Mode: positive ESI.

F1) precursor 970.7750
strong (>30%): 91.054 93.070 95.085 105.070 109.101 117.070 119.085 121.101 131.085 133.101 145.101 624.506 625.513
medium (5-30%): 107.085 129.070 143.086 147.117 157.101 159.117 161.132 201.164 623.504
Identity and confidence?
Small ions: 161.132 C12H17+, 159.117 C12H15+, 157.101 C12H13+, 147.117 C11H15+, 145.101 C11H13+, 143.086 C11H11+, 133.101 C10H13+, 131.085 C10H11+, 129.070 C10H9+, 121.101 C9H13+, 119.085 C9H11+, 117.070 C9H9+, 109.101 C8H13+, 107.085 C8H11+, 105.070 C8H9+, 95.085 C7H11+, 93.070 C7H9+, 91.054 C7H7+. Commonly read as 91.054 (benzyl or tropylium), though other structures fit. RT = 69.0 min

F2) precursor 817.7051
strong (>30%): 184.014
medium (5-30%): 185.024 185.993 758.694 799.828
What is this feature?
Best ion formula, uncertain: C47H96N2O6P+. What was isolated is the M+2 isotope of that ion. RT = 69.0 min

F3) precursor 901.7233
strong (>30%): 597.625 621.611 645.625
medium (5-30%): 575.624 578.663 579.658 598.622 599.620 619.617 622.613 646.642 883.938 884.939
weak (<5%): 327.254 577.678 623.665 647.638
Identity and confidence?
Ion formula C57H98NaO6+; adduct and structure open. This scan alone may not settle the call. RT = 69.8 min

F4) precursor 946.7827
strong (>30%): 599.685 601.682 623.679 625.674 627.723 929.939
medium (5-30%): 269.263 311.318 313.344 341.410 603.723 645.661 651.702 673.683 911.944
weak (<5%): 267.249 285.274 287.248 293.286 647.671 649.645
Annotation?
Best ion formula, uncertain: C61H104NO6+. RT = 69.8 min

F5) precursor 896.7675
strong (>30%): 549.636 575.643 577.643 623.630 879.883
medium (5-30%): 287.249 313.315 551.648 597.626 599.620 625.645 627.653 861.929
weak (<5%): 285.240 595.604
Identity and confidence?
Best ion formula, uncertain: C57H102NO6+. RT = 69.9 min

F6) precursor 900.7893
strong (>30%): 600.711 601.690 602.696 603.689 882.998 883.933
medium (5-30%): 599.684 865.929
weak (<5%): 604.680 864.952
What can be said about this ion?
Best ion formula, uncertain: C57H104NO6+. What was isolated is the M+2 isotope of that ion. RT = 69.9 min

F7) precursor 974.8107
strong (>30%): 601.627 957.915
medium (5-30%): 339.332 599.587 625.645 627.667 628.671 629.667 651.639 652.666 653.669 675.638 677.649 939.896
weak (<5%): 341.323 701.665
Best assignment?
Best ion formula, uncertain: C63H108NO6+. RT = 70.0 min

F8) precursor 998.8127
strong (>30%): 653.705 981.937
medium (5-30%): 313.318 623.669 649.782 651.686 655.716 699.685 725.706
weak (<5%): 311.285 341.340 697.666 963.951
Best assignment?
Best ion formula, uncertain: C65H108NO6+. RT = 70.1 min

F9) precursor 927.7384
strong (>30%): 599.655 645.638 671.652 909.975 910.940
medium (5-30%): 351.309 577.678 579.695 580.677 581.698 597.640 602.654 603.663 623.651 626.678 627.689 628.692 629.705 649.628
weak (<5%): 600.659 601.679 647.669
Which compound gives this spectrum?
Ion formula C59H100NaO6+; adduct and structure open. This scan alone may not settle the call. RT = 70.1 min

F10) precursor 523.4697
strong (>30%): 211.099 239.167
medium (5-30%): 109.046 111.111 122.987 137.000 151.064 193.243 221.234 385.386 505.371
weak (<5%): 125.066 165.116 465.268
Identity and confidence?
Ion formula C33H63O4+; adduct and structure open. This scan alone may not settle the call. Much of the strong signal is not assigned to this ion. RT = 70.5 min

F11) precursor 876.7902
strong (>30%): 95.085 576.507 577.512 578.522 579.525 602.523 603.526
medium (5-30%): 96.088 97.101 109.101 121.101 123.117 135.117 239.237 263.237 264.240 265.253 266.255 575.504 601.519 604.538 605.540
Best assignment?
Best ion formula, uncertain: C55H104NO6+. What was isolated is the M+2 isotope of that ion. RT = 70.5 min

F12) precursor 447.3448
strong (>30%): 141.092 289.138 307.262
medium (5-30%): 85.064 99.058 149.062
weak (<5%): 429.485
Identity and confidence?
Likely formula C28H46O4 ([M+H]+, ion C28H47O4+). RT = 70.7 min

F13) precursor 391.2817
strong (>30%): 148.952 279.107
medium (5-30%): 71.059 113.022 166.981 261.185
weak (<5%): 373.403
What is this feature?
Best ion formula, uncertain: C24H39O4+. This scan alone may not settle the call. Much of the strong signal is not assigned to this ion. RT = 70.8 min

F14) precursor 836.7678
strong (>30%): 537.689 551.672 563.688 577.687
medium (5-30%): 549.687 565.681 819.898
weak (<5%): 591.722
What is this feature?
Ion formula C52H102NO6+; adduct and structure open. This scan alone may not settle the call. RT = 70.8 min

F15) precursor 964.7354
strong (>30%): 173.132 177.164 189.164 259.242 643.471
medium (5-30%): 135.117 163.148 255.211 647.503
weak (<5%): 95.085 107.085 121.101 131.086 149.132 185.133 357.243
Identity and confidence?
Best ion formula, uncertain: C63H98NO6+. (p = 0.51). RT = 70.9 min.
Peaks:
647.503 C43H67O4+
643.471 C43H63O4+
259.242 C19H31+
255.211 C19H27+
189.164 C14H21+
177.164 C13H21+
173.132 C13H17+
163.148 C12H19+
135.117 C10H15+

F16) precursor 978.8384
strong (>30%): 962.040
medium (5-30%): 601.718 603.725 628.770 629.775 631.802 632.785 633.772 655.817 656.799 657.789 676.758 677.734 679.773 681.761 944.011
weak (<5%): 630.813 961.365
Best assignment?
Best ion formula, uncertain: C63H112NO6+. This scan alone may not settle the call. RT = 71.0 min

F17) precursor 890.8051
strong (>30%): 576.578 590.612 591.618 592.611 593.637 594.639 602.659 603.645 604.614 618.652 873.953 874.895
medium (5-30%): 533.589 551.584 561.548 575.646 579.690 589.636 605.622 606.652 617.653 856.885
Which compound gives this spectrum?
Best ion formula, uncertain: C56H106NO6+. What was isolated is the M+2 isotope of that ion. RT = 71.1 min

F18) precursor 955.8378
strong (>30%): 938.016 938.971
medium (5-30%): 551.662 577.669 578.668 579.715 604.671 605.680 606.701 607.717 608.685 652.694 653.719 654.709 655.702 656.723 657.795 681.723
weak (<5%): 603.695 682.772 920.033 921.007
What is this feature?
Best ion formula, uncertain: C60H111N2O6+. Another ion of the same compound would help confirm this. Much of the strong signal is not assigned to this ion. RT = 71.1 min

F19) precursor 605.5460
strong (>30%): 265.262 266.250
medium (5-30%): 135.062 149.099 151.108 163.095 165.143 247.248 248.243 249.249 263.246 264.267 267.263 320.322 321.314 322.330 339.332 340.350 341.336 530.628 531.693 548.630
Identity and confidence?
Ion formula C39H73O4+; adduct and structure open. This scan alone may not settle the call. Much of the strong signal is not assigned to this ion. RT = 71.3 min

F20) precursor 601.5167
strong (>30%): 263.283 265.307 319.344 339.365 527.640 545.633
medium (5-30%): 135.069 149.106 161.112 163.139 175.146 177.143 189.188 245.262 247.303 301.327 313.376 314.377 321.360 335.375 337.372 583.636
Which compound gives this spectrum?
Best ion formula, uncertain: C39H69O4+. This scan alone may not settle the call. Much of the strong signal is not assigned to this ion. RT = 71.3 min

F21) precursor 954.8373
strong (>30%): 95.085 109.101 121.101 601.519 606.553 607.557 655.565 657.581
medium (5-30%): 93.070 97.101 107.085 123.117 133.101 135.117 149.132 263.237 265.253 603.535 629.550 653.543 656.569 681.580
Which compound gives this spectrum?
Small ions: 149.132 C11H17+, 135.117 C10H15+, 133.101 C10H13+, 123.117 C9H15+, 121.101 C9H13+, 109.101 C8H13+, 107.085 C8H11+, 97.101 C7H13+, 95.085 C7H11+, 93.070 C7H9+. RT = 71.4 min

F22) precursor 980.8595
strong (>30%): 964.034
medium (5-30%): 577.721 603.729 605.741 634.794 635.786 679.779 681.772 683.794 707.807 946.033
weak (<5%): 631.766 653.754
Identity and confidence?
Best ion formula, uncertain: C63H114NO6+. Much of the strong signal is not assigned to this ion. RT = 71.7 min

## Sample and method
Species: Papio anubis
Instrument: LTQ Orbitrap Velos (Thermo Scientific)
Material: fetal cardiac tissue
Project: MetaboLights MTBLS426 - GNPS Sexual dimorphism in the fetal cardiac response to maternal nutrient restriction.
Tags: Papio anubis
